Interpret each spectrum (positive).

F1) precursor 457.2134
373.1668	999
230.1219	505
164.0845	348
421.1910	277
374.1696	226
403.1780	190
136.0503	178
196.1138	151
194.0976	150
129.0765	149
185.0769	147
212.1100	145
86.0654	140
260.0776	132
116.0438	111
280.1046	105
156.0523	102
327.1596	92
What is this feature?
Losses from the precursor: 2 H2O to 421.1910. Eluted at 1.4 min.

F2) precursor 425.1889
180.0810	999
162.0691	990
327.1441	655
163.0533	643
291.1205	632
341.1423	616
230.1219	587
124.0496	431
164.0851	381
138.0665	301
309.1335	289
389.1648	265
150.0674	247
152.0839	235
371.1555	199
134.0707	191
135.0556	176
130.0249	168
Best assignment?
Losses from the precursor: 3 H2O to 371.1555. Low-mass fragments fit 134.0707 C7H8N3+. Eluted at 1.4 min.

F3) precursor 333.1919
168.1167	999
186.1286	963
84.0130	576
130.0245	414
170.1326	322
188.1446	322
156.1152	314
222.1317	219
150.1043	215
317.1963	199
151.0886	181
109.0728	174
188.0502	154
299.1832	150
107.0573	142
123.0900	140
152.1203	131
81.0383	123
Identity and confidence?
No confident match or formula. Eluted at 1.4 min.

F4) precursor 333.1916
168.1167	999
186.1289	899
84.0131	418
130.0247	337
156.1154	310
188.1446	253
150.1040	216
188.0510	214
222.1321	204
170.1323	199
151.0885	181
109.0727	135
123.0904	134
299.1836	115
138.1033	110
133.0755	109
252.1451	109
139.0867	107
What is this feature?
Low-mass fragments fit 139.0867 C7H11N2O+, 133.0755 C8H9N2+. Eluted at 1.5 min.

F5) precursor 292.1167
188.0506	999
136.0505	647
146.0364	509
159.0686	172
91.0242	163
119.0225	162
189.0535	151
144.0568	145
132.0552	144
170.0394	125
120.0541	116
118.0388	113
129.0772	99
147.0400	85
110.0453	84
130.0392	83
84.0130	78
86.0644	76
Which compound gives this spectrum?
Low-mass fragments fit 132.0552 C7H6N3+, 130.0392 C7H4N3+. Eluted at 1.5 min.

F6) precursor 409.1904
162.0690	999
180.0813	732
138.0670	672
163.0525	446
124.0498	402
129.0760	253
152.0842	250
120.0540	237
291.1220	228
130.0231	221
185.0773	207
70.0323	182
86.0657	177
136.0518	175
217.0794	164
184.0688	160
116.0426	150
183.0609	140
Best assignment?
Low-mass fragments fit 124.0498 C5H6N3O+. Eluted at 1.5 min.

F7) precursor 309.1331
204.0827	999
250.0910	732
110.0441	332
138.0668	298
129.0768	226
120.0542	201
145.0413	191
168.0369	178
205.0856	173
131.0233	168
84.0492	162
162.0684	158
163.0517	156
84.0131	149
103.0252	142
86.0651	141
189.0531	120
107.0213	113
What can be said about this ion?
Unassigned. Eluted at 1.5 min.

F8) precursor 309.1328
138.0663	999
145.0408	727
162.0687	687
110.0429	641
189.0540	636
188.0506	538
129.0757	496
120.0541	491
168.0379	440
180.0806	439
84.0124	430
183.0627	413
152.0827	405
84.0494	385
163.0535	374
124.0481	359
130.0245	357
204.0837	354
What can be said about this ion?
Not annotated. Eluted at 1.6 min.

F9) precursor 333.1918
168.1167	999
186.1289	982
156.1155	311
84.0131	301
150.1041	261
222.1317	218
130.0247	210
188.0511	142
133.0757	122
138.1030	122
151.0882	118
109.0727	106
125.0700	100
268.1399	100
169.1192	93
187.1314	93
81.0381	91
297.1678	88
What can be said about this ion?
Low-mass fragments fit 133.0757 C8H9N2+. Eluted at 1.7 min.

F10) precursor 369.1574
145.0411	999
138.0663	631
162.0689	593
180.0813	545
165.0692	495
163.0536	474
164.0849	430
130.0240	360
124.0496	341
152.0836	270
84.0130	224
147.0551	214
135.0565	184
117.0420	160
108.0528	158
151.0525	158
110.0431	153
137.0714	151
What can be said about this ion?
Low-mass fragments fit 137.0714 C7H9N2O+. Eluted at 1.7 min.

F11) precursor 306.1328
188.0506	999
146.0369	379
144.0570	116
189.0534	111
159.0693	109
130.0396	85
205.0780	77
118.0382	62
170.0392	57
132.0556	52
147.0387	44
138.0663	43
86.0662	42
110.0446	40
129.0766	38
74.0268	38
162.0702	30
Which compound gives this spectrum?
Low-mass fragments fit 132.0556 C7H6N3+, 130.0396 C7H4N3+. Eluted at 1.7 min.

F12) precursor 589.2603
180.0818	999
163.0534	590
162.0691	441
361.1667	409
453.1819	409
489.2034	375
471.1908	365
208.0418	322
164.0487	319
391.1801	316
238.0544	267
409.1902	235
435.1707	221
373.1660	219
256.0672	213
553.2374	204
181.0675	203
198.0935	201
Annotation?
Losses from the precursor: 2 H2O to 553.2374. Eluted at 1.7 min.

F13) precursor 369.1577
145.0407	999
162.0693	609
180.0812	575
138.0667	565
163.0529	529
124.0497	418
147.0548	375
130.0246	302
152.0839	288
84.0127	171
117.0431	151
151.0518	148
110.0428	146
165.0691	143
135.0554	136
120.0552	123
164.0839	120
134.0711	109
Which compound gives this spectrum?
Low-mass fragments fit 134.0711 C7H8N3+, 124.0497 C5H6N3O+, 120.0552 C6H6N3+. Eluted at 1.7 min.

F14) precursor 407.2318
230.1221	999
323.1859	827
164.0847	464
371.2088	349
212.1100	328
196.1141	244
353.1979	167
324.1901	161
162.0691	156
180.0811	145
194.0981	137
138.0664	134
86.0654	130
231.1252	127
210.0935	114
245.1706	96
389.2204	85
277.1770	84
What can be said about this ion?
Losses from the precursor: 2 H2O to 371.2088, 3 H2O to 353.1979. Eluted at 1.8 min.

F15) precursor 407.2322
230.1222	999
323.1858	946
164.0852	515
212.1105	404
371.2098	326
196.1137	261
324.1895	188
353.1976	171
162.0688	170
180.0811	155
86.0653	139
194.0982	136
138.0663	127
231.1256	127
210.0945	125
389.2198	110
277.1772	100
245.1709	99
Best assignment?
Losses from the precursor: H2O to 389.2198, 2 H2O to 371.2098. Eluted at 1.9 min.

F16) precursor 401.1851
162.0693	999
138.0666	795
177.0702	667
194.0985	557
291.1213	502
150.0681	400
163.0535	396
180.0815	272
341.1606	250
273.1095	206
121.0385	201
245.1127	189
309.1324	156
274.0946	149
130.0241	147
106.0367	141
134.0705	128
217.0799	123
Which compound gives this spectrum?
Low-mass fragments fit 134.0705 C7H8N3+. Eluted at 1.9 min.

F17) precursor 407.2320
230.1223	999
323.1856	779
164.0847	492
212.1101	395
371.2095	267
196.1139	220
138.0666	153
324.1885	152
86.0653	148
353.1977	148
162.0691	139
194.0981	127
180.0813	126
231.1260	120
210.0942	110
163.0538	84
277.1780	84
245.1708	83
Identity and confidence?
Losses from the precursor: 2 H2O to 371.2095. Eluted at 1.9 min.

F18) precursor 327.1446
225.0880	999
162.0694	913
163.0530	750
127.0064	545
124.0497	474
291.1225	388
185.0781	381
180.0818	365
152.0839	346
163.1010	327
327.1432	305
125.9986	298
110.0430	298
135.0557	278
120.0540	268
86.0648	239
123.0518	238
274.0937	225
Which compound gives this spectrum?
Losses from the precursor: 2 H2O to 291.1225. Low-mass fragments fit 124.0497 C5H6N3O+. Eluted at 1.9 min.

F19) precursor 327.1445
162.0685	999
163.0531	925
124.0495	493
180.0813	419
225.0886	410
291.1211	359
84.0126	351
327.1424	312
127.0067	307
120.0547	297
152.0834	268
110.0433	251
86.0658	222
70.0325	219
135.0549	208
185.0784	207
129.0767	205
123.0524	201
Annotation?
No annotation. Eluted at 1.9 min.

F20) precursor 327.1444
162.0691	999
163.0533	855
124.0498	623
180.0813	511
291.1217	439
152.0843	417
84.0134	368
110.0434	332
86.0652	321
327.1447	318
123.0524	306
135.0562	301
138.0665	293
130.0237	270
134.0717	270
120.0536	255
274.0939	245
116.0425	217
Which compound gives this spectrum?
Losses from the precursor: 2 H2O to 291.1217. Low-mass fragments fit 124.0498 C5H6N3O+. Eluted at 2.0 min.

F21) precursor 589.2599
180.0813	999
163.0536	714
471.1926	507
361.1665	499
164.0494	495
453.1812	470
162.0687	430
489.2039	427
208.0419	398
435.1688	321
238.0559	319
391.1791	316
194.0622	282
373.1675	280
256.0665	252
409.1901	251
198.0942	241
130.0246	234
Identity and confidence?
No confident match or formula. Eluted at 2.1 min.

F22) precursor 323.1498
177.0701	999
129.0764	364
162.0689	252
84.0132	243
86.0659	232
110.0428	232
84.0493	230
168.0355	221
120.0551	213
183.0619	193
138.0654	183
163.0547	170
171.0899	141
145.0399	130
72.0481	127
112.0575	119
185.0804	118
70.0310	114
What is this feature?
Low-mass fragments fit 138.0654 C6H8N3O+, 120.0551 C6H6N3+. Eluted at 2.1 min.

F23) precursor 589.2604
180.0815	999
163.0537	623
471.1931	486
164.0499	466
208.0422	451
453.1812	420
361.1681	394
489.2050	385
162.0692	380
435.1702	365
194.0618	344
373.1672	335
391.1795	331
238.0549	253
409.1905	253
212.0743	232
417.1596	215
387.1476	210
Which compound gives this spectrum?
No annotation. Eluted at 2.1 min.

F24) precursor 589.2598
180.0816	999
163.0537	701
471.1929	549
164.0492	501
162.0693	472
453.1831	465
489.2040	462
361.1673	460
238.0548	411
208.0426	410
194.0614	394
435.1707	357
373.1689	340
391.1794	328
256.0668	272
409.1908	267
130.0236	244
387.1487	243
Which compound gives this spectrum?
Not annotated. Eluted at 2.1 min.

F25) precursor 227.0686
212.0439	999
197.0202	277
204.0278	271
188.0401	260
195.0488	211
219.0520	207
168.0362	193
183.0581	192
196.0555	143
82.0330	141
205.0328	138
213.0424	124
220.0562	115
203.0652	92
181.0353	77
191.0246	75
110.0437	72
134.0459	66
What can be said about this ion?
Likely formula C12H12O3 ([M+Na]+, ion C12H12NaO3+). Some main peaks are unassigned, so the spectrum may be mixed. Eluted at 2.1 min.

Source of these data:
Species: Alboleptonia adnatifolia
Instrument: impact HD
Material: mushroom fruiting body tissue
Setting: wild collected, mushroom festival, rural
Extract: methanol
Title: Mount Pisgah Mushrooms 2019 Samples
Accession: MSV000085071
